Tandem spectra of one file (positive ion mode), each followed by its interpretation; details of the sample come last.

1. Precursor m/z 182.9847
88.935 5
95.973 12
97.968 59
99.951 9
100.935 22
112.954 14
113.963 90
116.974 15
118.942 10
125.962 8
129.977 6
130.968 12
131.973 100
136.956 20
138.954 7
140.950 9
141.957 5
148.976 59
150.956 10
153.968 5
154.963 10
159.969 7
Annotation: Likely inorganic or metal-containing ion. Estimated probability 0.80. Retention time: 12.4 min.

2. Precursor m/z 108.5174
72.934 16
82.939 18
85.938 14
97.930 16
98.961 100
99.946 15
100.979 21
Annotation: Likely inorganic or metal-containing ion. Estimated probability 0.80. Retention time: 12.2 min.

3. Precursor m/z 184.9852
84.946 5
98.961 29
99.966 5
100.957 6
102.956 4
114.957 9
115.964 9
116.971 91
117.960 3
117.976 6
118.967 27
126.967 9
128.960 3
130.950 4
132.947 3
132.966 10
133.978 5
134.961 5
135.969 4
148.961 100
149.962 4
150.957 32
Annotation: Likely inorganic or metal-containing ion. Estimated probability 0.80. Retention time: 12.2 min.

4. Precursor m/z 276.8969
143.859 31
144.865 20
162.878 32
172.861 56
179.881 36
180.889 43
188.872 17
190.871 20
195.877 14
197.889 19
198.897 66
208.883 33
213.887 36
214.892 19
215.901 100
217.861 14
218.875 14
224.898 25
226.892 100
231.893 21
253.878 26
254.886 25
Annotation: Likely inorganic or metal-containing ion. Estimated probability 0.80. Retention time: 12.4 min.

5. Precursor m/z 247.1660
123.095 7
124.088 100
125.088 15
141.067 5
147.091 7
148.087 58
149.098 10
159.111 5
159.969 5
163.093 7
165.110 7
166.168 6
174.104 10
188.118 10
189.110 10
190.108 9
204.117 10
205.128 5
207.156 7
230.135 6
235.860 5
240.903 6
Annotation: Tentative composition C11H23N2O4+. Estimated probability 0.55. Retention time: 12.2 min.
Annotated peaks: 190.108 C8H16NO4+ loss of C3H7N; 148.087 C10H12O+•; 147.091 C9H11N2+

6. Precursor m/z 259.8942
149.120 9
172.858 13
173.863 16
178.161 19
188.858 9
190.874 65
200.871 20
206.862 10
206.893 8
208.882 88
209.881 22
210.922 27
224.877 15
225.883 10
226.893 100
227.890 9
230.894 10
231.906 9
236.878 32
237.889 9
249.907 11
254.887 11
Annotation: Likely inorganic or metal-containing ion. Estimated probability 0.80. Retention time: 12.2 min.

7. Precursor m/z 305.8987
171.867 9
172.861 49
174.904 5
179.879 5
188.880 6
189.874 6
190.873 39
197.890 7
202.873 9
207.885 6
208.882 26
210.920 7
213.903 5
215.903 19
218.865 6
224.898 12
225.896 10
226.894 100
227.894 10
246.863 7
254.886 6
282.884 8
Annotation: Likely inorganic or metal-containing ion. Estimated probability 0.80. Retention time: 12.3 min.

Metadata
Species: Homo sapiens
Mass spectrometer: maXis
Clinical group: healthy
Extract: methanol-water (4:1)
Method: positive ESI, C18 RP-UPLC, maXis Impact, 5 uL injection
Material: breast milk
